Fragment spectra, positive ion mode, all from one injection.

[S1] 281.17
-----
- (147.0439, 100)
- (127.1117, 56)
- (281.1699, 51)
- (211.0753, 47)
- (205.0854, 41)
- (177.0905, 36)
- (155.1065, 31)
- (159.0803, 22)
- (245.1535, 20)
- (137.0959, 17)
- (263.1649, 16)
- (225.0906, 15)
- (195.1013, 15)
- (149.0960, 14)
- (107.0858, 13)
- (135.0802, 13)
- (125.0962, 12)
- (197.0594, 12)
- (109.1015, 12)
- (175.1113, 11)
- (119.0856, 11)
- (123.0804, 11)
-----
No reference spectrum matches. No formula scored well. Fragments with one fitting formula: 149.0960 C10H13O+, 137.0959 C9H13O+, 127.1117 C8H15O+, 125.0962 C8H13O+, 123.0804 C8H11O+, 119.0856 C9H11+, 109.1015 C8H13+, 107.0858 C8H11+. It comes off at 205 s.

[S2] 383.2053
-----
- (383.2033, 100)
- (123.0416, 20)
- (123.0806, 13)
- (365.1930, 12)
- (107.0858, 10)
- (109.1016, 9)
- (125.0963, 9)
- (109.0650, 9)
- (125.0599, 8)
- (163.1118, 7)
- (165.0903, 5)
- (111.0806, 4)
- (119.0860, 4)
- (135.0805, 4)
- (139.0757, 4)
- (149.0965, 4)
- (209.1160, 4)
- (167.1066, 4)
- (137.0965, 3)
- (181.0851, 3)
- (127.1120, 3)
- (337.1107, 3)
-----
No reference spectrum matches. No formula scored well. Fragments with one fitting formula: 163.1118 C11H15O+, 149.0965 C10H13O+, 139.0757 C8H11O2+, 137.0965 C9H13O+, 135.0805 C9H11O+, 127.1120 C8H15O+, 125.0963 C8H13O+, 125.0599 C7H9O2+, 123.0806 C8H11O+, 119.0860 C9H11+, 111.0806 C7H11O+, 109.1016 C8H13+, 109.0650 C7H9O+, 107.0858 C8H11+. It comes off at 205 s.

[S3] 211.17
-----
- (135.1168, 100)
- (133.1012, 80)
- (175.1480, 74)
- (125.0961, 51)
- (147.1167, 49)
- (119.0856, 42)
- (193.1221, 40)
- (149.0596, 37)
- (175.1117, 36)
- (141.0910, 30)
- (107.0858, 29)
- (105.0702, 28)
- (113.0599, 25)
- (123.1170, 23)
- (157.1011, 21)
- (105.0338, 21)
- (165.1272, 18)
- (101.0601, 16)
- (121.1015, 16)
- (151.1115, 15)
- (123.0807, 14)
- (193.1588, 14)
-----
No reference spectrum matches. No formula scored well. Fragments with one fitting formula: 165.1272 C11H17O+, 151.1115 C10H15O+, 141.0910 C8H13O2+, 135.1168 C10H15+, 125.0961 C8H13O+, 123.1170 C9H15+, 123.0807 C8H11O+, 113.0599 C6H9O2+, 107.0858 C8H11+, 101.0601 C5H9O2+. It comes off at 206 s.

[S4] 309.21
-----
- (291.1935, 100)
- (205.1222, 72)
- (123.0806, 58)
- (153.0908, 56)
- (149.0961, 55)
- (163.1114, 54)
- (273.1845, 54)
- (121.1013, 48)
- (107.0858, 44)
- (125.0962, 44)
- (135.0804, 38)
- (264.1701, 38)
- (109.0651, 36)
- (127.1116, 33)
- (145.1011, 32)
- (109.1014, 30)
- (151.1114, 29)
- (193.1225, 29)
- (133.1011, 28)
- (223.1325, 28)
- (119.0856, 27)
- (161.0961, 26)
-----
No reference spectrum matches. No formula scored well. Fragments with one fitting formula: 145.1011 C11H13+, 133.1011 C10H13+, 119.0856 C9H11+, 109.1014 C8H13+, 109.0651 C7H9O+, 107.0858 C8H11+. It comes off at 206 s.

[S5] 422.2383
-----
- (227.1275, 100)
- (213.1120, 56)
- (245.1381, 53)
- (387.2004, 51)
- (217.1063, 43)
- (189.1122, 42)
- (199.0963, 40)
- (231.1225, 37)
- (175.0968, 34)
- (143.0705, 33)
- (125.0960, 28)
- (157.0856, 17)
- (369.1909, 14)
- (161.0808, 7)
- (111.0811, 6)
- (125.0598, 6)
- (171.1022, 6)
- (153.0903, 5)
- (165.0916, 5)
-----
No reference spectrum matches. No formula scored well. Fragments with one fitting formula: 161.0808 C7H13O4+, 157.0856 C8H13O3+, 143.0705 C7H11O3+, 125.0960 C8H13O+, 125.0598 C7H9O2+. It comes off at 207 s.

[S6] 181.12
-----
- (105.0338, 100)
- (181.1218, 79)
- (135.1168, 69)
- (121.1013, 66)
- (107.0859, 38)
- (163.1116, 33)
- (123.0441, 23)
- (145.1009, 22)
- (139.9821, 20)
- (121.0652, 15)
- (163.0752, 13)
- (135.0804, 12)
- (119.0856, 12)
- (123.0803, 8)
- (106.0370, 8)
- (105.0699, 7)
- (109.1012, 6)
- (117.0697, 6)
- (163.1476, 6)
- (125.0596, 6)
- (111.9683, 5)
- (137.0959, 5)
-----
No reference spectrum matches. No formula scored well. Fragments with one fitting formula: 137.0959 C9H13O+, 135.0804 C9H11O+, 123.0803 C8H11O+, 121.0652 C8H9O+, 109.1012 C8H13+, 107.0859 C8H11+, 105.0699 C8H9+. It comes off at 208 s.

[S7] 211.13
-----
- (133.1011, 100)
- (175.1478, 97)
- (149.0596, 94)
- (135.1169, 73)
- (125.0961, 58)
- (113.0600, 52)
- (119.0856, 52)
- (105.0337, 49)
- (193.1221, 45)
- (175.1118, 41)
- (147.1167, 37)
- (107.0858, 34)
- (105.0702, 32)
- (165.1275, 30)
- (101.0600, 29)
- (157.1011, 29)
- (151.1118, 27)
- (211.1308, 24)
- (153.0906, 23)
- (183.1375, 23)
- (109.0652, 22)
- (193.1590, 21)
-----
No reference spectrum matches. No formula scored well. Fragments with one fitting formula: 101.0600 C5H9O2+. It comes off at 210 s.

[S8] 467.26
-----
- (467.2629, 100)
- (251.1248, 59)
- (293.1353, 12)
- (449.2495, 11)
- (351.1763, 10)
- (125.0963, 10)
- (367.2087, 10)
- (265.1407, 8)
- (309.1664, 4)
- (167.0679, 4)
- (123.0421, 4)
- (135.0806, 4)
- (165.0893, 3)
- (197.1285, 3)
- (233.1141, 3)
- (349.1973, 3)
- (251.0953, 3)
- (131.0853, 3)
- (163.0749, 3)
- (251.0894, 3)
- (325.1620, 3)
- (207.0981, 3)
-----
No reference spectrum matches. No formula scored well. Fragments with one fitting formula: 135.0806 C9H11O+, 125.0963 C8H13O+. It comes off at 210 s.

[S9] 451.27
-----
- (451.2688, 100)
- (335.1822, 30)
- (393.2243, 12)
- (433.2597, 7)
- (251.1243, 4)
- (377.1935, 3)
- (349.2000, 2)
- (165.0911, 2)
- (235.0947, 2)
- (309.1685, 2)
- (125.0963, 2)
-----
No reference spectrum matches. No formula scored well. Fragments with one fitting formula: 165.0911 C10H13O2+, 125.0963 C8H13O+. It comes off at 215 s.

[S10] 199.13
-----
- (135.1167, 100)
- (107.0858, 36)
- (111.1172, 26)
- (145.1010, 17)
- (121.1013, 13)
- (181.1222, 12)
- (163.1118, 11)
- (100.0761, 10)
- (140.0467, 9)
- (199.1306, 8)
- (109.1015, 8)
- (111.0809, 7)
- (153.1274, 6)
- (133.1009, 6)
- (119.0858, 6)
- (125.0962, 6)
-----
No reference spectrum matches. No formula scored well. Fragments with one fitting formula: 125.0962 C8H13O+. It comes off at 216 s.

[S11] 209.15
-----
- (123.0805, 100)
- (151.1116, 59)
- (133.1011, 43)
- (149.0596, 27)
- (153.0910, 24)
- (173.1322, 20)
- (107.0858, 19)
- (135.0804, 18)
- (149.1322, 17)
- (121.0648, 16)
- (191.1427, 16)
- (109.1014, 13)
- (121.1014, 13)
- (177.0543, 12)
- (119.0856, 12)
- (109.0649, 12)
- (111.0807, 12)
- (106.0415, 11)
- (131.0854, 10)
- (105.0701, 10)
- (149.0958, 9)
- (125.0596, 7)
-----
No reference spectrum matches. No formula scored well. Fragments with one fitting formula: 149.0958 C10H13O+. It comes off at 216 s.

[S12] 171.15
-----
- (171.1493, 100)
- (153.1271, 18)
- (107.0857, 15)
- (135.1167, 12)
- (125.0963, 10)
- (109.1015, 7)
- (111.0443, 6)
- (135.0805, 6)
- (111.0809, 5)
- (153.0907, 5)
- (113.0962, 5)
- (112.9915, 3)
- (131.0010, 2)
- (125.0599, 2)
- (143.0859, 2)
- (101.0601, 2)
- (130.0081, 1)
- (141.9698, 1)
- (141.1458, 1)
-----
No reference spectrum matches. No formula scored well. Fragments with one fitting formula: 125.0963 C8H13O+, 113.0962 C7H13O+, 111.0809 C7H11O+, 109.1015 C8H13+. It comes off at 217 s.

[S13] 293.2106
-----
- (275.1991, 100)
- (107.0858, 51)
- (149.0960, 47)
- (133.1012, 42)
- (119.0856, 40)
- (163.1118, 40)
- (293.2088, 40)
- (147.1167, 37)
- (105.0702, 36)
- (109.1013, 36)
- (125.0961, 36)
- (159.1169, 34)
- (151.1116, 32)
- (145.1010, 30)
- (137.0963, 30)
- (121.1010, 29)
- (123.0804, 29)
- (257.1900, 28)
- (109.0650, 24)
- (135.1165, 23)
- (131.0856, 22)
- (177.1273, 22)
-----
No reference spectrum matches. No formula scored well. Fragments with one fitting formula: 163.1118 C11H15O+, 159.1169 C12H15+, 151.1116 C10H15O+, 149.0960 C10H13O+, 147.1167 C11H15+, 145.1010 C11H13+, 137.0963 C9H13O+, 135.1165 C10H15+, 133.1012 C10H13+, 131.0856 C10H11+, 125.0961 C8H13O+, 123.0804 C8H11O+, 119.0856 C9H11+, 109.1013 C8H13+, 109.0650 C7H9O+, 107.0858 C8H11+, 105.0702 C8H9+. It comes off at 218 s.

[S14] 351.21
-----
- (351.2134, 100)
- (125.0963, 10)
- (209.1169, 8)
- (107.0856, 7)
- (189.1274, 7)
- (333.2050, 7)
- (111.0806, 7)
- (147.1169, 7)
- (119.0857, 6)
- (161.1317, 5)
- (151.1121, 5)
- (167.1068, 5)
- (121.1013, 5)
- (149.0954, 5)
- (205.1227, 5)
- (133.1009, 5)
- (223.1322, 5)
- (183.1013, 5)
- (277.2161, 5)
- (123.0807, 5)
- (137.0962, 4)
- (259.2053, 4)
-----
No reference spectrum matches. No formula scored well. Fragments with one fitting formula: 167.1068 C10H15O2+, 151.1121 C10H15O+, 147.1169 C11H15+, 137.0962 C9H13O+, 133.1009 C10H13+, 125.0963 C8H13O+, 123.0807 C8H11O+, 119.0857 C9H11+, 111.0806 C7H11O+, 107.0856 C8H11+. It comes off at 218 s.

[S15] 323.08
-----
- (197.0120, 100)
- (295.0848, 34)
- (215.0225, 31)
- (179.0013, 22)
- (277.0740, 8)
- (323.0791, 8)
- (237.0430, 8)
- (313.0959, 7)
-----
Reads as metal adduct ion. It comes off at 218 s.

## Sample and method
Listed for the study as a whole: Homo sapiens, Felis catus
Mass spectrometer: qExactive
Preparation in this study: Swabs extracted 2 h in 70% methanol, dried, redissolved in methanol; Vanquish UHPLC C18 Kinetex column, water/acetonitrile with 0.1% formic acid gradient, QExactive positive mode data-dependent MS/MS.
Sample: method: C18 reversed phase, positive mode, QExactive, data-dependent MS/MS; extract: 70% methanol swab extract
Study: Fermentation Festival Samples GNPS
